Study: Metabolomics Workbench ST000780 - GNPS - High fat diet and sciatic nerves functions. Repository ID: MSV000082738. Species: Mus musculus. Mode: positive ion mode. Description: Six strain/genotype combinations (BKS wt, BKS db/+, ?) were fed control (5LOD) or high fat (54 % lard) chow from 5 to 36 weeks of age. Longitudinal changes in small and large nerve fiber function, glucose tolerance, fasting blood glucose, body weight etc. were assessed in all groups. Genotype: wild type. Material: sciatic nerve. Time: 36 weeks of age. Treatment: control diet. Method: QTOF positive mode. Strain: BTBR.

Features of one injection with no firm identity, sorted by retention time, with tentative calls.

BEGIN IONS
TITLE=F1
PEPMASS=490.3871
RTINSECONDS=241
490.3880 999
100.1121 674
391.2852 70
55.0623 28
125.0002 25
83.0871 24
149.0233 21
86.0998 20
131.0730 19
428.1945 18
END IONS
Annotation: Assigned ions: 391.2852 C24H39O4+, 100.1121 C6H14N+. Likely formula C30H51NO4 ([M+H]+, ion C30H52NO4+).

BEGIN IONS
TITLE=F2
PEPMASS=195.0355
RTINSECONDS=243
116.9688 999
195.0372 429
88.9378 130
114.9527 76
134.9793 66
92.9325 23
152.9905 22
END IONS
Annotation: Reads as inorganic or metal-containing ion.

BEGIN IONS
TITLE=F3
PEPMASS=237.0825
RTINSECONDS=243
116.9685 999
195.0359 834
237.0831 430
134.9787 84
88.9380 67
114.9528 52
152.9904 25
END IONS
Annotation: Reads as calcium adduct ion (CaC8H21O3S+).

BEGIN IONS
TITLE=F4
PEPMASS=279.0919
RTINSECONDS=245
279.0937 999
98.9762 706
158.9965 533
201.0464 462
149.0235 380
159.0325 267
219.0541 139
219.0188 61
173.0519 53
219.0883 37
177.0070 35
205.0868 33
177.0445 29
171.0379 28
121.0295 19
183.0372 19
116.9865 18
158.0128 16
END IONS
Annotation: Precursor loses C6H6 to 201.0464. Ion formula C18H16OP+; adduct and structure open. Some main peaks are unassigned, so the spectrum may be mixed.

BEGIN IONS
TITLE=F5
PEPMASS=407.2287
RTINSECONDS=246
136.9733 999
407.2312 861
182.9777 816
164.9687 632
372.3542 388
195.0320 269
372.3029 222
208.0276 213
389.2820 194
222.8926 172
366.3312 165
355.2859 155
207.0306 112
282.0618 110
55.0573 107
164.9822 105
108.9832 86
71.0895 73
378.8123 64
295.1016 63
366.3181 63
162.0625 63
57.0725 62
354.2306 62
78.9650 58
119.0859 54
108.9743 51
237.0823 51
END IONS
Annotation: Main product ions: 207.0306 C11H11S2+, 182.9777 C4H7O4S2+, 164.9822 C8H5S2+, 164.9687 C4H5O3S2+, 136.9733 C3H5O2S2+, 119.0859 C9H11+. Tentative composition C20H39O4S2+.
Structure candidates for C20H38O4S2 [M+H]+, most likely first: CCCCC(CC)COC(=O)CSSCC(=O)OCC(CC)CCCC: 0.44 | something else: 0.56

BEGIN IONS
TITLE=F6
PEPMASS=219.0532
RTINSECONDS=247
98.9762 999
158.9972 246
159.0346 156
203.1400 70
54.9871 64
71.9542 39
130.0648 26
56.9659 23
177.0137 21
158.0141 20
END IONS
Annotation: Reads as metal adduct ion.

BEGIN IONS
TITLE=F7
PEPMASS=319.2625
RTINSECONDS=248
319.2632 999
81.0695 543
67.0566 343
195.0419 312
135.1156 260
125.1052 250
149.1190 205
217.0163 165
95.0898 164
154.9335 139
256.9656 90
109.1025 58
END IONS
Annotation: Main product ions: 109.1025 C8H13+, 81.0695 C6H9+. Ion formula C21H35O2+; adduct and structure open.

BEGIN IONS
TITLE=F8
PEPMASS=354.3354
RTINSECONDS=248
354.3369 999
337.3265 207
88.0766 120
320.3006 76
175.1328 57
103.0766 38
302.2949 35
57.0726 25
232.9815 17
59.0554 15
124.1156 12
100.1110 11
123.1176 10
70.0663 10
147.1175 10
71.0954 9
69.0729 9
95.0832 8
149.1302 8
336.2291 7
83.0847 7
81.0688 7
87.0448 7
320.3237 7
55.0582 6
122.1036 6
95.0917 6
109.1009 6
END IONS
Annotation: Small ions: 123.1176 C9H15+, 103.0766 C5H11O2+, 88.0766 C4H10NO+. No formula scored well. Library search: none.

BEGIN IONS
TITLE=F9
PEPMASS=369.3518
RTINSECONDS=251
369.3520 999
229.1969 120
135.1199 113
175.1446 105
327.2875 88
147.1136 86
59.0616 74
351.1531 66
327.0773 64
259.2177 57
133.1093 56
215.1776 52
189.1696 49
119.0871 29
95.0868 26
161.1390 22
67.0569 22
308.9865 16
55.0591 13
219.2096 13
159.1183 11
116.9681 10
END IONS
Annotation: Ion formula C27H45+; adduct and structure open. This scan alone may not settle the call.

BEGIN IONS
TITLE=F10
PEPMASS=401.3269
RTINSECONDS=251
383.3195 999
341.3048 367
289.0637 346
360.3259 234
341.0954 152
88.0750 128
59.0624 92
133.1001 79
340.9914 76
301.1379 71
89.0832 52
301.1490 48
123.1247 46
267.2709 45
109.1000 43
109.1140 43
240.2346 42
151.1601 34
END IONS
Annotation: Precursor loses H2O to 383.3195. Tentative composition C23H45O5+.

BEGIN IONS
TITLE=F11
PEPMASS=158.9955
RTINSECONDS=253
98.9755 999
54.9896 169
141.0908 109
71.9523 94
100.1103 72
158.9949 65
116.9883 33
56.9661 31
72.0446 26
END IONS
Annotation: Reads as inorganic or metal-containing ion.

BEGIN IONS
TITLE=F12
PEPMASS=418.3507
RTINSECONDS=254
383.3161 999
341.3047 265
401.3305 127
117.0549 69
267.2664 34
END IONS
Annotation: Precursor loses H2O + NH3 to 383.3161. Assigned ions: 383.3161 C23H43O4+, 341.3047 C21H41O3+, 117.0549 C5H9O3+. Likely formula C23H44O5 ([M+NH4]+, ion C23H48NO5+). Class: Glycerolipids.

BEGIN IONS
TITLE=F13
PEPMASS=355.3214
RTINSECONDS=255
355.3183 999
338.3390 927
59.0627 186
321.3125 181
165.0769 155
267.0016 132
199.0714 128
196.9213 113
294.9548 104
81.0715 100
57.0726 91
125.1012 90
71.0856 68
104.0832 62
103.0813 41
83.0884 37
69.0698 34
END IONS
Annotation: Small ions: 104.0832 C3H10N3O+, 71.0856 C5H11+. No formula scored well. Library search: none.

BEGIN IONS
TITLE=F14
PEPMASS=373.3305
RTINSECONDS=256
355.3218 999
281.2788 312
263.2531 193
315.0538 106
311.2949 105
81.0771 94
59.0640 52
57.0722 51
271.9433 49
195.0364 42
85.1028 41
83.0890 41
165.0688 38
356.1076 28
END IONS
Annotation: Precursor loses H2O to 355.3218. A weak lead: MG 19:0, C22H44O4, [M+H]+. This scan alone may not settle the call.

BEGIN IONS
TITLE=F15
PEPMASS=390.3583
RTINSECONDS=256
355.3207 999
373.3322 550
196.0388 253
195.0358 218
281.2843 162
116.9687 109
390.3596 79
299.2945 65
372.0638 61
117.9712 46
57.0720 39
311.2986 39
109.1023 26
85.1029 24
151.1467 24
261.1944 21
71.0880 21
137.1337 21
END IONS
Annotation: Assigned ions: 373.3322 C22H45O4+, 355.3207 C22H43O3+, 299.2945 C19H39O2+, 281.2843 C19H37O+. Likely formula C22H44O4 ([M+NH4]+, ion C22H48NO4+). Class: Glycerolipids.

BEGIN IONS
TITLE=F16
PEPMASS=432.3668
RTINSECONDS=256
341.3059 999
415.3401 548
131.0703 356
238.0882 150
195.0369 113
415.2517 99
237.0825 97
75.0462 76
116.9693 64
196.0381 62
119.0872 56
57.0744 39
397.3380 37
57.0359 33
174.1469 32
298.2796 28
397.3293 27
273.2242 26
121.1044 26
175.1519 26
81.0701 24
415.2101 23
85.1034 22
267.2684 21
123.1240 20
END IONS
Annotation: Precursor loses C3H9NO2 to 341.3059. Fragment formulas: 415.3401 C24H47O5+, 341.3059 C21H41O3+, 131.0703 C6H11O3+. Tentative composition C24H50NO5+.

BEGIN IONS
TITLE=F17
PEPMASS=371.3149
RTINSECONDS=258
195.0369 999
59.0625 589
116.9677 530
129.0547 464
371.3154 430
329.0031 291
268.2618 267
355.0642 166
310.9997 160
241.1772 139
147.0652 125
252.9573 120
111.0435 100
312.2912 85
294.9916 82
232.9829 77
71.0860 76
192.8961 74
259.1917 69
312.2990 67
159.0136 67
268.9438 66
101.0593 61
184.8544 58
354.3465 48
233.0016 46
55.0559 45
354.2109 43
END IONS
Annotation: Ion formula C22H43O4+; adduct and structure open. This scan alone may not settle the call.

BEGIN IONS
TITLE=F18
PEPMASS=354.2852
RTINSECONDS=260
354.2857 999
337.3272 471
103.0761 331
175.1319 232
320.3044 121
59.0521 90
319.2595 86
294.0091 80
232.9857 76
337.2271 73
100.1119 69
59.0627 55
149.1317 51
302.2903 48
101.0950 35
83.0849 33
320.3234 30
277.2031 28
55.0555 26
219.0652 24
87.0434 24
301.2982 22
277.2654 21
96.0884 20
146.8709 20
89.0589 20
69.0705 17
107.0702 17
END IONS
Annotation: Tentative composition C17H40NO6+. This scan alone may not settle the call.

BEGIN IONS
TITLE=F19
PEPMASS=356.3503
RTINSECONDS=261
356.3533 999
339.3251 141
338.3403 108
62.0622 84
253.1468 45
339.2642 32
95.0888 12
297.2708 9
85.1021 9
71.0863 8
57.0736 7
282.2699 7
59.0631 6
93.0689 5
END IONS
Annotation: Precursor loses NH3 to 339.3251, H2O to 338.3403. Fragment formulas: 339.3251 C22H43O2+, 338.3403 C22H44NO+. [M+H]+ of C22H45NO2; a weak lead is Arachidoyl Ethanolamide, CCCCCCCCCCCCCCCCCCCC(=O)NCCO or something close to it.
Structure candidates for C22H45NO2 [M+H]+, most likely first: Arachidoyl Ethanolamide, CCCCCCCCCCCCCCCCCCCC(=O)NCCO: 0.30 | something else: 0.70
